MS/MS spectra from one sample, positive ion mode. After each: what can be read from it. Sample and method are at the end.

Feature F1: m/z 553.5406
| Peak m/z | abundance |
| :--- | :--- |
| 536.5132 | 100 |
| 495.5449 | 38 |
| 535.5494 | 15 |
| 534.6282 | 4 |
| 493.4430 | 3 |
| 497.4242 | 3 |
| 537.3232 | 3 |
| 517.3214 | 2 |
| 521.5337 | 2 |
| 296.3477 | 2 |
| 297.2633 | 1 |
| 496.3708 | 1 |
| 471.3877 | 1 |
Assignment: Precursor loses NH3 to 536.5132. Tentative formulas, best first: C33H69N4O2+ 0.27. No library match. Elutes at 38.1 min.

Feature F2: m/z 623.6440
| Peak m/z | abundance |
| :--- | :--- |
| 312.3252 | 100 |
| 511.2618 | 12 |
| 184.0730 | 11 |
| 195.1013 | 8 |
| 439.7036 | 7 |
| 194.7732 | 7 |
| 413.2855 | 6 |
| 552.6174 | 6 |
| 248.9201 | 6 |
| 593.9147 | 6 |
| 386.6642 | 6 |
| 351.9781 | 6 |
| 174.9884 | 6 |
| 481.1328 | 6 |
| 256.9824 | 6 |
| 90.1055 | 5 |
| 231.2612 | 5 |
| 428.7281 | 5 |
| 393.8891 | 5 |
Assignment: Ion formula C40H83N2O2+; adduct and structure open. A better scan would help confirm this. Elutes at 41.7 min.
Peak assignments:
- 312.3252 C20H42NO+

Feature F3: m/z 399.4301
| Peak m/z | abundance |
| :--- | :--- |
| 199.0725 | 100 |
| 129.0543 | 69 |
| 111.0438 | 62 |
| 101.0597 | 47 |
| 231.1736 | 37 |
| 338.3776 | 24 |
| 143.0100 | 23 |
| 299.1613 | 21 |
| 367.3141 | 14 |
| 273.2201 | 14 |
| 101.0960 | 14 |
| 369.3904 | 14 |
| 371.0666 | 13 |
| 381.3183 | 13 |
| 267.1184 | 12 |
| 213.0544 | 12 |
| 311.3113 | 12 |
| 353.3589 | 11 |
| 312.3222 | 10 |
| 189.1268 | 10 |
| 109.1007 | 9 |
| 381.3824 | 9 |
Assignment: Fragments with one fitting formula: 109.1007 C8H13+. Formula: undetermined. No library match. Elutes at 42.2 min.

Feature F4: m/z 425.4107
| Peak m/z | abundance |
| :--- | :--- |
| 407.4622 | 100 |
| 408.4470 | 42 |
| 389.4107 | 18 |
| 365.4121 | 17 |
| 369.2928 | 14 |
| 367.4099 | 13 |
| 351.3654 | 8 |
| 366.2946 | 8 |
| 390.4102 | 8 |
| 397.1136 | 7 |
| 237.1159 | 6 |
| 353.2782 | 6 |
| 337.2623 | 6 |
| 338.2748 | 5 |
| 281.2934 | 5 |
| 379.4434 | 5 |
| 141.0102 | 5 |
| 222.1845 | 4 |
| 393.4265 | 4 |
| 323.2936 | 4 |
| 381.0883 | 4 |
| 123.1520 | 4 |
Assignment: Ion formula probably C26H53N2O2+. Another ion of the same compound would help confirm this. Elutes at 43.2 min.

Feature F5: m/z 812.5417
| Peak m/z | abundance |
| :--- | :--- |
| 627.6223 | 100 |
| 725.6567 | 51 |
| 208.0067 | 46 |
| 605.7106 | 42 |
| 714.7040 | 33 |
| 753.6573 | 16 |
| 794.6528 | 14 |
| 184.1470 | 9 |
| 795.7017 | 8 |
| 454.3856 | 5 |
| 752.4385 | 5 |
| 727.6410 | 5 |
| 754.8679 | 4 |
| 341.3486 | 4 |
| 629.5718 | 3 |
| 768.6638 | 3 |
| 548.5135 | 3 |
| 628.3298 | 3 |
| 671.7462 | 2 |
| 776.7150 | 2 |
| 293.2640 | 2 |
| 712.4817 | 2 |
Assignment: Ion formula probably C44H79NO10P+. Much of the strong signal is not assigned to this ion. Elutes at 44.9 min.

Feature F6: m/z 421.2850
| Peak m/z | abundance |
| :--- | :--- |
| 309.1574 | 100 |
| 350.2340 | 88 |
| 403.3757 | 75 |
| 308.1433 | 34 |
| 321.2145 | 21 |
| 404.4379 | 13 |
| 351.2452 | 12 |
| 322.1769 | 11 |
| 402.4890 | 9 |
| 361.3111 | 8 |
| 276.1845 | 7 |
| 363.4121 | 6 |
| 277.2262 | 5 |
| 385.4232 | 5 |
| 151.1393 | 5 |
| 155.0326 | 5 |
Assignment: C27H37N2O2+; most likely C27H36N2O2 as [M+H]+. No structure assigned. Elutes at 45.2 min.
Possible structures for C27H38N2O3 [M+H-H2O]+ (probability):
- Veledimex, CCCC(N(NC(=O)c1cccc(OC)c1CC)C(=O)c1cc(C)cc(C)c1)C(C)(C)C, p=0.12
- none of these, p=0.88
Peak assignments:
- 277.2262 C17H29N2O+
- 309.1574 C19H21N2O2+
- 350.2340 C23H30N2O+•

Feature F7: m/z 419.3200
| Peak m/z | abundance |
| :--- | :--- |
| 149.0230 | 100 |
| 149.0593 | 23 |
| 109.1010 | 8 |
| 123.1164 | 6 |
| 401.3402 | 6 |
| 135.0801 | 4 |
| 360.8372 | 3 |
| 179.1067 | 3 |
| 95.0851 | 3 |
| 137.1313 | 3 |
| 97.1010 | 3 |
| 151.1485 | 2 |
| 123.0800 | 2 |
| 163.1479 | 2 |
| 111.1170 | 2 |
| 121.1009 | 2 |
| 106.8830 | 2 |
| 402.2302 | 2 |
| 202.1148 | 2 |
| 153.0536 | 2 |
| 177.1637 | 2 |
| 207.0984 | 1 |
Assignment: Fragments with one fitting formula: 123.1164 C9H15+, 109.1010 C8H13+. Tentative formulas, best first: C23H47O4S+ 0.12. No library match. Elutes at 45.2 min.

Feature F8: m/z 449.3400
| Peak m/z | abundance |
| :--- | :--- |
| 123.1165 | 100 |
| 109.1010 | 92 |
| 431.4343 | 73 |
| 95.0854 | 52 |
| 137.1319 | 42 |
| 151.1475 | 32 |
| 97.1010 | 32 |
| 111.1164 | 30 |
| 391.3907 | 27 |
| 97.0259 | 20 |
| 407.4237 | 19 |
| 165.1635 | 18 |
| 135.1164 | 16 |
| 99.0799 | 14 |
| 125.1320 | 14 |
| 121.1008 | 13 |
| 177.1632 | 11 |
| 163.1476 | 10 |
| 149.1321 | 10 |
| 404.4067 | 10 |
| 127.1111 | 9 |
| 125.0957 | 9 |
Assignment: Fragments with one fitting formula: 165.1635 C12H21+, 163.1476 C12H19+, 151.1475 C11H19+, 149.1321 C11H17+, 137.1319 C10H17+, 135.1164 C10H15+, 125.1320 C9H17+, 123.1165 C9H15+, 121.1008 C9H13+, 111.1164 C8H15+, 109.1010 C8H13+, 97.1010 C7H13+, 95.0854 C7H11+. Formula: undetermined. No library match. Elutes at 46.6 min.

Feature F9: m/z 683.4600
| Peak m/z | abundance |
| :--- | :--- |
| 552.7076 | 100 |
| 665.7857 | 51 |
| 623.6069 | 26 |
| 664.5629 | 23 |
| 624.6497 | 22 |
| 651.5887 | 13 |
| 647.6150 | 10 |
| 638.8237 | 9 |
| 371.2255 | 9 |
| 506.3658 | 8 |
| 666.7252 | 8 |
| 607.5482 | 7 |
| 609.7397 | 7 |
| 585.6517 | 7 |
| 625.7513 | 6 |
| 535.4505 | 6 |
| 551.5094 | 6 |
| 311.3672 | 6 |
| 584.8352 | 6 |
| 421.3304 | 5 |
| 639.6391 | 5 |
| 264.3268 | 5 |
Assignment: Ion formula C40H63N2O7+; adduct and structure open. Another ion of the same compound would help confirm this. Much of the strong signal is not assigned to this ion. Elutes at 46.7 min.

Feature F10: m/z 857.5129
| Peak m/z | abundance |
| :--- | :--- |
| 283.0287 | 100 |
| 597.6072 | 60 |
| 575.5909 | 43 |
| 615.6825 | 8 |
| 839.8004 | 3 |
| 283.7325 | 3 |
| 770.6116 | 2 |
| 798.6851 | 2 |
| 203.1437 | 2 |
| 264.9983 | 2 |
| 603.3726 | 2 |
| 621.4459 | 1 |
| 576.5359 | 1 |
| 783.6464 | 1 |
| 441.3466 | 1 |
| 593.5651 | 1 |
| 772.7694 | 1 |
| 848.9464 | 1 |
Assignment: Ion formula probably C43H79NaO13P+. A better scan would help confirm this. Elutes at 47.3 min.

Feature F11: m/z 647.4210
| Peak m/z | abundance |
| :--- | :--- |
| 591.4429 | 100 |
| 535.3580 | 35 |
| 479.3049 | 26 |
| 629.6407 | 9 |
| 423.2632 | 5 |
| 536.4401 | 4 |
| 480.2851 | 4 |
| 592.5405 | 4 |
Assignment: Tentative formulas, best first: C41H60O4P+ 0.10. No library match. Elutes at 49.2 min.

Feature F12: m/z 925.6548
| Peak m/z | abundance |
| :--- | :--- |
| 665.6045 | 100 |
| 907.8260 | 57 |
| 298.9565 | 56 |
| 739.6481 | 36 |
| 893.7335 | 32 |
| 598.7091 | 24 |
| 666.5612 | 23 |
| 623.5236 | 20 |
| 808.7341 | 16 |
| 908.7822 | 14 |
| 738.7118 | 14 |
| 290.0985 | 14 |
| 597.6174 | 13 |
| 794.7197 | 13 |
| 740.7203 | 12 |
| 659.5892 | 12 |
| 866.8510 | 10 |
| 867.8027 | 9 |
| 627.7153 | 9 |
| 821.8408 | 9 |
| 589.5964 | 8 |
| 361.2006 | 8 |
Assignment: Ion formula probably C60H85N4O4+. Another ion of the same compound would help confirm this. Elutes at 53.2 min.

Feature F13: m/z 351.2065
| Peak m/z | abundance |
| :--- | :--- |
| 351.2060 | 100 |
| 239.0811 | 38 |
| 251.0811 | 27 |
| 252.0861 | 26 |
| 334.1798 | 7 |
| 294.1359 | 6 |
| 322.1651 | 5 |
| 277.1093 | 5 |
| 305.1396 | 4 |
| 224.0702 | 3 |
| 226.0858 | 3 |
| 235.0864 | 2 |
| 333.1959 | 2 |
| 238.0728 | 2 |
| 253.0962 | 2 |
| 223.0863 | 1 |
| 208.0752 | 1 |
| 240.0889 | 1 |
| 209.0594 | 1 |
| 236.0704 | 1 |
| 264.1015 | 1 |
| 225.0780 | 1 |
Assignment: [M+H]+ of C22H26N2O2; probably 1,4-Bis(butylamino)anthracene-9,10-dione, CCCCNc1ccc(NCCCC)c2c1C(=O)c1ccccc1C2=O or a near isomer. Elutes at 53.2 min.
Possible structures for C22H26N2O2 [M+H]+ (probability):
- 1,4-Bis(butylamino)anthracene-9,10-dione, CCCCNc1ccc(NCCCC)c2c1C(=O)c1ccccc1C2=O, p=0.17
- 1-amino-4-(octylamino)anthracene-9,10-dione, CCCCCCCCNc1ccc(N)c2c1C(=O)c1ccccc1C2=O, p=0.16
- none of these, p=0.67
Peak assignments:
- 224.0702 C14H10NO2+
- 226.0858 C14H12NO2+
- 235.0864 C15H11N2O+
- 239.0811 C14H11N2O2+
- 251.0811 C15H11N2O2+
- 253.0962 C15H13N2O2+ loss of C7H14
- 277.1093 C18H15NO2+•
- 294.1359 C18H18N2O2+•
- 305.1396 C20H19NO2+•
- 322.1651 C20H22N2O2+•
- 333.1959 C22H25N2O+ loss of H2O
- 334.1798 C22H24NO2+ loss of NH3
- 351.2060 C22H27N2O2+ (precursor)

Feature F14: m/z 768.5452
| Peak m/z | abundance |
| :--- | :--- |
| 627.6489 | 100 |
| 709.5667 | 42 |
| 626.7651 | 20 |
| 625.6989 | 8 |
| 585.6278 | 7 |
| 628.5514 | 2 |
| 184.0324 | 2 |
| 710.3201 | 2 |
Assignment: Ion formula probably C41H80NNaO8P+. A better scan would help confirm this. Much of the strong signal is not assigned to this ion. Elutes at 55.5 min.

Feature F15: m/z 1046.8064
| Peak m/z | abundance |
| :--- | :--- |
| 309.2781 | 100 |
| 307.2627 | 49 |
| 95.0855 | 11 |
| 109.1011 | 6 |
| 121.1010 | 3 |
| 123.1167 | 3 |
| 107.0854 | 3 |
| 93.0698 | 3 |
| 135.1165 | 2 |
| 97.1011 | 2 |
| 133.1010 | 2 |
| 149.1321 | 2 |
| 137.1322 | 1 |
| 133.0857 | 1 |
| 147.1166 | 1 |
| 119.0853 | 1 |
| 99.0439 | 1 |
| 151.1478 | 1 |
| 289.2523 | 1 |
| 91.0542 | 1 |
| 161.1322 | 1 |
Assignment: Fragments with one fitting formula: 109.1011 C8H13+, 95.0855 C7H11+. Formula: undetermined. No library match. Elutes at 55.7 min.

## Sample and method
Sample origin: Homo sapiens
MS platform: LTQ Orbitrap Velos
Preparation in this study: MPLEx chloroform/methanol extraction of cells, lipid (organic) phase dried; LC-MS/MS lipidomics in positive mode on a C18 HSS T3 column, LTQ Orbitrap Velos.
Treatment: icMERS-CoV infection
Time: 12 h
Method: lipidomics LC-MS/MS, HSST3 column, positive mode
Material: primary lung fibroblasts
Project: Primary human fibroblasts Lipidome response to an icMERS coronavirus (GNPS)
